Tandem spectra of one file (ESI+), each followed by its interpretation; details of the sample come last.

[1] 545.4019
(85.077;45),
(85.102;42) C6H13+,
(87.093;31),
(89.060;153),
(110.073;30),
(133.086;82),
(177.114;33),
(239.152;33),
(449.384;53) C25H53O6+,
(545.403;1000) C28H58NaO8+ precursor
Tentative composition C28H58NaO8+. Another ion of the same compound would help confirm this. Confidence 0.60. It comes off at 366 s.

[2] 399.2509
(83.086;275) C6H11+,
(89.060;147) C4H9O2+,
(98.985;188) H4O4P+,
(101.096;386) C6H13O+ (*CCOCCCC),
(107.071;161) C4H11O3+,
(143.011;188) C2H8O5P+,
(199.073;1000) C6H16O5P+,
(200.079;106),
(296.294;307),
(299.161;400) C12H28O6P+ (*OP(=O)(OCCOCCCC)OCCOCCCC)
[M+H]+ of C18H39O7P, probably Tri(butoxyethyl)phosphate, CCCCOCCOP(=O)(OCCOCCCC)OCCOCCCC. Likely class: Organic phosphoric acids and derivatives. Confidence 0.89. It comes off at 367 s.
Possible structures for C18H39O7P [M+H]+ (probability): Tri(butoxyethyl)phosphate, CCCCOCCOP(=O)(OCCOCCCC)OCCOCCCC (89%); something else (11%)

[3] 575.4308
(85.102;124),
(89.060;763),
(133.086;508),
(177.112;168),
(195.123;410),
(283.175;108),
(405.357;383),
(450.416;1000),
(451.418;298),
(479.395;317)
Low-mass fragments fit 133.086 C6H13O3+, 89.060 C4H9O2+, 85.102 C6H13+. Possible markers: 133.086 (polyethylene glycol unit), 89.060 (polyethylene glycol unit). It comes off at 369 s.

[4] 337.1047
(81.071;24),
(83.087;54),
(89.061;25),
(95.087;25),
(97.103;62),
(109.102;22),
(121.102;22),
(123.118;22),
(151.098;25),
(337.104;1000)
Tentative composition C18H18NaO5+. A better scan would help confirm this. It comes off at 369 s.

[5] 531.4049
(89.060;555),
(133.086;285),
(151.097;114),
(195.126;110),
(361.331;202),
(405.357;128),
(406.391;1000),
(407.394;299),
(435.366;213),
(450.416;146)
Low-mass fragments fit 151.097 C6H15O4+, 133.086 C6H13O3+, 89.060 C4H9O2+. Possible markers: 133.086 (polyethylene glycol unit), 89.060 (polyethylene glycol unit). It comes off at 372 s.

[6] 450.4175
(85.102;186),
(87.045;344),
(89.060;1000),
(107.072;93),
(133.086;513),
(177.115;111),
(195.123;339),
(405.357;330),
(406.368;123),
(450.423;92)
Low-mass fragments fit 133.086 C6H13O3+, 89.060 C4H9O2+, 87.045 C4H7O2+, 85.102 C6H13+. Possible markers: 133.086 (polyethylene glycol unit), 89.060 (polyethylene glycol unit). It comes off at 374 s.

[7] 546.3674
(85.077;46),
(85.102;213) C6H13+,
(89.060;1000) C4H9O2+,
(110.072;42),
(117.092;94) C6H13O2+,
(133.086;575) C6H13O3+,
(177.115;115) C11H15NO+•,
(239.150;178) C10H23O6+,
(449.383;367) C25H53O6+,
(450.396;152)
Ion C25H56NO9S+, likely [M+NH4]+ of C25H52O9S; structure open. Likely class: Organic sulfuric acids and derivatives. Confidence 0.90. It comes off at 384 s.
Possible structures for C25H52O9S [M+NH4]+ (probability): CCCCCCCCCCCCCCCOCCOCCOCCOCCOCCOS(=O)(=O)O (47%); something else (53%)

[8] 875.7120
(81.071;164) C6H9+,
(95.086;123) C7H11+,
(109.102;51) C8H13+,
(121.101;75) C9H13+,
(123.117;48) C9H15+,
(573.488;85),
(595.469;145) C37H64NaO4+,
(596.476;48) C37H65NaO4+•,
(621.489;88) C41H65O4+,
(875.711;1000) C55H96NaO6+ precursor
Ion C55H96NaO6+, likely [M+Na]+ of C55H96O6; structure open. Likely class: Glycerolipids. Confidence 0.89. It comes off at 444 s.

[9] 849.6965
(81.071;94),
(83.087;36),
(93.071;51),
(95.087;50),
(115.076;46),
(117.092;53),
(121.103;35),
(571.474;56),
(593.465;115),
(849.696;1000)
Tentative composition C55H93O6+. It comes off at 461 s.

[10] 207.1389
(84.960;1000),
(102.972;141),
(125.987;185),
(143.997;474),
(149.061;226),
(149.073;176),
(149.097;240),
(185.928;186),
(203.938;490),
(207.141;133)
Tentative composition C13H19O2+. The call may need more than this one scan. Much of the strong signal is not assigned to this ion. It comes off at 485 s.

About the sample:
Listed for the study as a whole: Homo sapiens, environmental samples
Acquired on: Orbitrap (Q-Exactive)
Preparation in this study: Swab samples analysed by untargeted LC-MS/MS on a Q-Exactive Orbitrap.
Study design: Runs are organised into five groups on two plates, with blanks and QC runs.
This injection: material: swab
